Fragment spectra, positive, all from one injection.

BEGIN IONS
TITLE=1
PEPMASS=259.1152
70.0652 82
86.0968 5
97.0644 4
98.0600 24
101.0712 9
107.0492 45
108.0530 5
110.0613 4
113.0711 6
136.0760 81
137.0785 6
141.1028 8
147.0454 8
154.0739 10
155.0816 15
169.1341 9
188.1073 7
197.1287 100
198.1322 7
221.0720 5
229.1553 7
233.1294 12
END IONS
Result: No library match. Formula: undetermined. By mass alone: 155.0816 C7H11N2O2+, 141.1028 C7H13N2O+, 136.0760 C8H10NO+, 113.0711 C5H9N2O+, 107.0492 C7H7O+, 101.0712 C4H9N2O+, 98.0600 C5H8NO+, 70.0652 C4H8N+. Elutes at 5.6 min.

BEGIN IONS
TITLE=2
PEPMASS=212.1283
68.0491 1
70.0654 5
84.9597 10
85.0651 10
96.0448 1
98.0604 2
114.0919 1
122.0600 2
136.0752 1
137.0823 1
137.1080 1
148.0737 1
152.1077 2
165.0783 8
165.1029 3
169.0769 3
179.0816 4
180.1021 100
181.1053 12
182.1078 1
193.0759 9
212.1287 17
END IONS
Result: [M+H]+ of C11H17NO3; a weak lead is 3-hydroxy-2-(1-methoxypropyl)-1,6-dimethylpyridin-4-one, CCC(OC)c1c(O)c(=O)cc(C)n1C or something close to it. Likely class: Pyridines and derivatives. Elutes at 4.8 min.
Peaks: m/z 70.0654 C4H8N+ loss of C7H10O3; m/z 85.0651 C5H9O+ loss of C6H9NO2; m/z 180.1021 C10H14NO2+ loss of CH4O; m/z 212.1287 C11H18NO3+ precursor
Ranked candidates for C11H17NO3 [M+H]+: 3-hydroxy-2-(1-methoxypropyl)-1,6-dimethylpyridin-4-one, CCC(OC)c1c(O)c(=O)cc(C)n1C: 0.43; not listed: 0.57

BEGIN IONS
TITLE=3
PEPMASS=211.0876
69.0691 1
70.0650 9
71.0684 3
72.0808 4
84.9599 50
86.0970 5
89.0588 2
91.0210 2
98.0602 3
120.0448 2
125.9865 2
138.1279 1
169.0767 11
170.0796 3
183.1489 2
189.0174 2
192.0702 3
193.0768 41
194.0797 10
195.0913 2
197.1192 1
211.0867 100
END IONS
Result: C13H11N2O+; most likely C13H10N2O as [M+H]+. No structure assigned. Elutes at 1.7 min.

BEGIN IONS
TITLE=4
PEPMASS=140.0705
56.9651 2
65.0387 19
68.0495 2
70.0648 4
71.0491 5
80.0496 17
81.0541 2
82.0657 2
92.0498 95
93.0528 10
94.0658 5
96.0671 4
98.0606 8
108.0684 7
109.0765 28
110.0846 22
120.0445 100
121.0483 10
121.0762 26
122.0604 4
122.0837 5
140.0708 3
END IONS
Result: C7H10NO2+; most likely C7H9NO2 as [M+H]+. No structure assigned. Elutes at 5.5 min.

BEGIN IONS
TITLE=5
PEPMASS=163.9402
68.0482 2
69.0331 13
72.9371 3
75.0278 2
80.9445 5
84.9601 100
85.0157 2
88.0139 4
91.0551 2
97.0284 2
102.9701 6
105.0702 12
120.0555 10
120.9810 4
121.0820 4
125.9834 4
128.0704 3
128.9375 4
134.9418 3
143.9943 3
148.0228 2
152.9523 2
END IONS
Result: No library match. Formula: undetermined. Elutes at 3.5 min.

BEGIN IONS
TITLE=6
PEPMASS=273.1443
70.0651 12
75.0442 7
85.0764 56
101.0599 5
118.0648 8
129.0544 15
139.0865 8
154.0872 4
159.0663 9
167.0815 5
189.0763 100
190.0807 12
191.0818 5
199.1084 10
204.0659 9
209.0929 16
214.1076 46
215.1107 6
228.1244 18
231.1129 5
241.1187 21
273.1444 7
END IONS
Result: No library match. Tentative formulas, best first: C12H21N2O5+ 0.50. Top candidate: [M+H]+ of C12H20N2O5. If C12H21N2O5+: main product ions: 241.1187 C11H17N2O4+, 228.1244 C11H18NO4+, 214.1076 C10H16NO4+, 209.0929 C10H13N2O3+, 199.1084 C9H15N2O3+, 189.0763 C8H13O5+, 167.0815 C8H11N2O2+, 159.0663 C7H11O4+, 154.0872 C8H12NO2+, 139.0865 C7H11N2O+, 129.0544 C6H9O3+, 118.0648 C8H8N+, 101.0599 C5H9O2+, 85.0764 C4H9N2+, 75.0442 C3H7O2+, 70.0651 C4H8N+. Precursor loses CH4O to 241.1187, CH3NO to 228.1244, C8H13NO5 to 70.0651. Elutes at 5.1 min.

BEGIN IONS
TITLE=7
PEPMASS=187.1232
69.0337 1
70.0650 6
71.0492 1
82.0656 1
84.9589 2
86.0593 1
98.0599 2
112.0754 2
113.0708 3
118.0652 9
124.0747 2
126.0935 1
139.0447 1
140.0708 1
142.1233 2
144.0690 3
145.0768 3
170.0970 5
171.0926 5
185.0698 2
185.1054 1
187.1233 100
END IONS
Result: Ion formula probably C12H15N2+. Elutes at 2.8 min.
Peaks: m/z 70.0650 C4H8N+ loss of C8H7N; m/z 82.0656 C5H8N+ loss of C7H7N; m/z 118.0652 C8H8N+ loss of C4H7N; m/z 144.0690 C9H8N2+•; m/z 145.0768 C9H9N2+ loss of C3H6; m/z 170.0970 C12H12N+ loss of NH3; m/z 171.0926 C11H11N2+ loss of CH4; m/z 187.1233 C12H15N2+ precursor

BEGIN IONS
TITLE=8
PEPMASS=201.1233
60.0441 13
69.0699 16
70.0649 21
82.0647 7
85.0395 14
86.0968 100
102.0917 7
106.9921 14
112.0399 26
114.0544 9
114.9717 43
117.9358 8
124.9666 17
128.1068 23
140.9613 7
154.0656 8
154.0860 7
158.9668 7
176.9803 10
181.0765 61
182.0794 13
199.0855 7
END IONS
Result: Ion formula probably C9H17N2O3+. Elutes at 5.4 min.
Peaks: m/z 60.0441 C2H6NO+ loss of C7H11NO2; m/z 69.0699 C5H9+ loss of C4H8N2O3; m/z 70.0649 C4H8N+ loss of C5H9NO3; m/z 82.0647 C5H8N+ loss of C4H9NO3; m/z 85.0395 C3H5N2O+ loss of C6H12O2; m/z 86.0968 C5H12N+ loss of C4H5NO3; m/z 102.0917 C5H12NO+ loss of C4H5NO2; m/z 112.0399 C5H6NO2+ loss of C4H11NO; m/z 114.0544 C5H8NO2+ loss of C4H9NO; m/z 128.1068 C7H14NO+ loss of C2H3NO2; m/z 154.0860 C8H12NO2+ loss of CH5NO
Ranked candidates for C9H16N2O3 [M+H]+: CC(C)CC1N=C(O)C(CO)N=C1O: 0.14; not listed: 0.86

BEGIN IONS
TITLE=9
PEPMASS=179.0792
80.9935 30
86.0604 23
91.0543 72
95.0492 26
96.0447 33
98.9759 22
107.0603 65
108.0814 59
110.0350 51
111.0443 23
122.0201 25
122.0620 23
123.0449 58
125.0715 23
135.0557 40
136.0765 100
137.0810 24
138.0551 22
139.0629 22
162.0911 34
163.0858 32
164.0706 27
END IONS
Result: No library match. Formula: undetermined. By mass alone: 125.0715 C6H9N2O+, 111.0443 C6H7O2+, 110.0350 C4H4N3O+, 108.0814 C7H10N+, 107.0603 C6H7N2+, 96.0447 C5H6NO+, 95.0492 C6H7O+, 86.0604 C4H8NO+. Elutes at 3.8 min.

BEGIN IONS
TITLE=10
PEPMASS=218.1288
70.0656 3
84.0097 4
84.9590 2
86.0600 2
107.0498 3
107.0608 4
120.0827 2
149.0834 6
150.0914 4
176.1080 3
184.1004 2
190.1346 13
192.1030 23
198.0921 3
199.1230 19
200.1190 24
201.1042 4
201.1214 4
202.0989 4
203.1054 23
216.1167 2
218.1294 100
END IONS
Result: C12H16N3O+; most likely C12H15N3O as [M+H]+. No structure assigned. Elutes at 5.9 min.
Peaks: m/z 70.0656 C4H8N+ loss of C8H8N2O; m/z 86.0600 C4H8NO+ loss of C8H8N2; m/z 107.0498 C7H7O+ loss of C5H9N3; m/z 107.0608 C6H7N2+ loss of C6H9NO; m/z 149.0834 C9H11NO+•; m/z 150.0914 C9H12NO+ loss of C3H4N2; m/z 176.1080 C11H14NO+ loss of CH2N2; m/z 190.1346 C11H16N3+ loss of CO; m/z 200.1190 C12H14N3+ loss of H2O; m/z 202.0989 C11H12N3O+ loss of CH4; m/z 203.1054 C11H13N3O+•; m/z 218.1294 C12H16N3O+ precursor

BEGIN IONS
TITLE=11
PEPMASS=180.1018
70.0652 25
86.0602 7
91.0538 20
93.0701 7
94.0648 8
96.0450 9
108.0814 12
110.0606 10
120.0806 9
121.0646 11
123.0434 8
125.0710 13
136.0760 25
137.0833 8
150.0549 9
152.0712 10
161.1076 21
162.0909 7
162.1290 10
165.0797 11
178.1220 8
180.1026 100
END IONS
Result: C10H14NO2+; most likely C10H13NO2 as [M+H]+. No structure assigned. Elutes at 2.7 min.
Peaks: m/z 70.0652 C4H8N+ loss of C6H6O2; m/z 86.0602 C4H8NO+ loss of C6H6O; m/z 91.0538 C7H7+ loss of C3H7NO2; m/z 93.0701 C7H9+ loss of C3H5NO2; m/z 94.0648 C6H8N+ loss of C4H6O2; m/z 96.0450 C5H6NO+ loss of C5H8O; m/z 108.0814 C7H10N+ loss of C3H4O2; m/z 110.0606 C6H8NO+ loss of C4H6O; m/z 120.0806 C8H10N+ loss of C2H4O2; m/z 121.0646 C8H9O+ loss of C2H5NO; m/z 123.0434 C7H7O2+ loss of C3H7N; m/z 136.0760 C8H10NO+ loss of C2H4O; m/z 137.0833 C8H11NO+•; m/z 150.0549 C8H8NO2+ loss of C2H6; m/z 152.0712 C8H10NO2+ loss of C2H4; m/z 162.0909 C10H12NO+ loss of H2O; m/z 165.0797 C9H11NO2+•; m/z 180.1026 C10H14NO2+ precursor

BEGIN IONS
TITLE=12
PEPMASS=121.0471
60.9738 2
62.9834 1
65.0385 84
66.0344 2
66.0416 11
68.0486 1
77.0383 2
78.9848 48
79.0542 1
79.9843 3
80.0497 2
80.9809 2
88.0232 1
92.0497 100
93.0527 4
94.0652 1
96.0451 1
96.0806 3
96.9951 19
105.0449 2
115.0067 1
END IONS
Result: Ion formula probably C7H6NO+. What was isolated is the M+1 isotope of that ion. Elutes at 1.7 min.

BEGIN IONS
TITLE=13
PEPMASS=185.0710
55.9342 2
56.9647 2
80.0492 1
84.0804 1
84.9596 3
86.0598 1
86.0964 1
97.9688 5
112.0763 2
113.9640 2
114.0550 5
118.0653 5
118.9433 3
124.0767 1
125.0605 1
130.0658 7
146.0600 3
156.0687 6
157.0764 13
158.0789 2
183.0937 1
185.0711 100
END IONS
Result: C11H9N2O+; most likely C11H8N2O as [M+H]+. No structure assigned. Elutes at 5.6 min.
Peaks: m/z 80.0492 C5H6N+ loss of C6H3NO; m/z 118.0653 C8H8N+ loss of C3HNO; m/z 130.0658 C9H8N+ loss of C2HNO; m/z 146.0600 C9H8NO+ loss of C2HN; m/z 156.0687 C10H8N2+•; m/z 157.0764 C10H9N2+ loss of CO; m/z 185.0711 C11H9N2O+ precursor

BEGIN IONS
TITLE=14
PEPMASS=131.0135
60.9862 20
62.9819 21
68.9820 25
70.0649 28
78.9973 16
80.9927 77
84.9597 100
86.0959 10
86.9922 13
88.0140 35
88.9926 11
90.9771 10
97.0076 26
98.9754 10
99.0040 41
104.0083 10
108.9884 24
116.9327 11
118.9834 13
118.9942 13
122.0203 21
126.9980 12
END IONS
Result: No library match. Formula: undetermined. Elutes at 3.6 min.

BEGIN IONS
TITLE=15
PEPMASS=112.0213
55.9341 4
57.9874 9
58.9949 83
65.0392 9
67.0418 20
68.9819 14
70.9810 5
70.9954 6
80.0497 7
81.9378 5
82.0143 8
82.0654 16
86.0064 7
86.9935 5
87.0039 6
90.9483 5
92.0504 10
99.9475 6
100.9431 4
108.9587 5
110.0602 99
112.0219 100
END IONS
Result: Ion formula probably C5H6NS+. Elutes at 5.7 min.

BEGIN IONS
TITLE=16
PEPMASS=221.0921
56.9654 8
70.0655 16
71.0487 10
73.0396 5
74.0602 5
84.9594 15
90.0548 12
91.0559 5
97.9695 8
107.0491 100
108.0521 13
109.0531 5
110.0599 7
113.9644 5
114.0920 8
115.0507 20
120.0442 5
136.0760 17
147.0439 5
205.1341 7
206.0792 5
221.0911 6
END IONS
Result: Ion formula probably C11H13N2O3+. Elutes at 4.5 min.
Peaks: m/z 70.0655 C4H8N+ loss of C7H5NO3; m/z 71.0487 C4H7O+ loss of C7H6N2O2; m/z 73.0396 C2H5N2O+ loss of C9H8O2; m/z 74.0602 C3H8NO+ loss of C8H5NO2; m/z 90.0548 C3H8NO2+ loss of C8H5NO; m/z 107.0491 C7H7O+ loss of C4H6N2O2; m/z 110.0599 C6H8NO+ loss of C5H5NO2; m/z 115.0507 C4H7N2O2+ loss of C7H6O; m/z 120.0442 C7H6NO+ loss of C4H7NO2; m/z 136.0760 C8H10NO+ loss of C3H3NO2; m/z 147.0439 C9H7O2+ loss of C2H6N2O; m/z 221.0911 C11H13N2O3+ precursor
Ranked candidates for C11H12N2O3 [M+H]+: O=C1CNC(=O)C(Cc2ccc(O)cc2)N1: 0.19; not listed: 0.81

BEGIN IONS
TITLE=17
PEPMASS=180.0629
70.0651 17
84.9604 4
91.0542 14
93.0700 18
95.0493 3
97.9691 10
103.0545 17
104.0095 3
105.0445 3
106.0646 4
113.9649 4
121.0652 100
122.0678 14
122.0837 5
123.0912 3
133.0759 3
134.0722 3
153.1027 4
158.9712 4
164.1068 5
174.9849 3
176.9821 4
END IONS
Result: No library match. Formula: undetermined. By mass alone: 70.0651 C4H8N+. Elutes at 5.8 min.

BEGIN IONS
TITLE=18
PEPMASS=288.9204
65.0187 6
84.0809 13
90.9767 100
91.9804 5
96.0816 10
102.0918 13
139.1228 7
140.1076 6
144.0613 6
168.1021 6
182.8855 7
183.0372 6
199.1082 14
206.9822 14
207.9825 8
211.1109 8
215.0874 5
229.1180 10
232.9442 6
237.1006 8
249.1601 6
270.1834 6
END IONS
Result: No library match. Formula: undetermined. By mass alone: 84.0809 C5H10N+. Elutes at 2.2 min.

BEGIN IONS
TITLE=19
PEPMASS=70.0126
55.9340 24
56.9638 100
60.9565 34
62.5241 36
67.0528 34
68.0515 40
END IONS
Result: Reads as inorganic or metal-containing ion. Elutes at 2.1 min.

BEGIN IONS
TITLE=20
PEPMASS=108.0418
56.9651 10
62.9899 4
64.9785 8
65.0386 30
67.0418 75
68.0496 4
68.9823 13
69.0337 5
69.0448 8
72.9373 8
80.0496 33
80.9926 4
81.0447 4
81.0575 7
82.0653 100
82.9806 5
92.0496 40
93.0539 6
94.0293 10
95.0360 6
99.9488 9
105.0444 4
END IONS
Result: Composition C4H7NNaO+; not identified further. This ion alone may not settle the call. Much of the strong signal is not assigned to this ion. Elutes at 3.8 min.

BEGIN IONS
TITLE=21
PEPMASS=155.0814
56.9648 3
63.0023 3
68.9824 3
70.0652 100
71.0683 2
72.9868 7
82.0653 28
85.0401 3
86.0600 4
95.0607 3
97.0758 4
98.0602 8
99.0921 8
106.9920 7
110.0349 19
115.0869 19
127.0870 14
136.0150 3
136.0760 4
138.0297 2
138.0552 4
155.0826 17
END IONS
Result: [M+H]+ of C7H10N2O2; a weak lead is Cyclo-prolylglycine, O=C1NCC(=O)N2CCCC12 or something close to it. Likely class: Carboxylic acids and derivatives. Elutes at 3.8 min.
Peaks: m/z 70.0652 C4H8N+ loss of C3H3NO2; m/z 82.0653 C5H8N+ loss of C2H3NO2; m/z 86.0600 C4H8NO+ loss of C3H3NO; m/z 97.0758 C5H9N2+ loss of C2H2O2; m/z 98.0602 C5H8NO+ loss of C2H3NO; m/z 99.0921 C5H11N2+ loss of C2O2; m/z 127.0870 C6H11N2O+ loss of CO; m/z 155.0826 C7H11N2O2+ precursor
Ranked candidates for C7H10N2O2 [M+H]+: Cyclo-prolylglycine, O=C1NCC(=O)N2CCCC12: 0.58; 3-prop-2-enylpiperazine-2,5-dione, C=CCC1NC(=O)CNC1=O: 0.08; 3-propylidenepiperazine-2,5-dione, CCC=C1NC(=O)CNC1=O: 0.04; not listed: 0.30

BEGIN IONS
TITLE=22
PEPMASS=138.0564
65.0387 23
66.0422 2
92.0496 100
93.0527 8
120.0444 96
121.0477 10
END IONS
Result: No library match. Formula: undetermined. By mass alone: 92.0496 C6H6N+, 65.0387 C5H5+. Elutes at 1.3 min.

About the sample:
Organism or sample type: Streptomyces
Mass spectrometer: maXis
Preparation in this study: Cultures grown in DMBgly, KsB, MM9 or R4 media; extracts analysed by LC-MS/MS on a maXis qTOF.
Strain: DH12
Medium: R4
Dataset: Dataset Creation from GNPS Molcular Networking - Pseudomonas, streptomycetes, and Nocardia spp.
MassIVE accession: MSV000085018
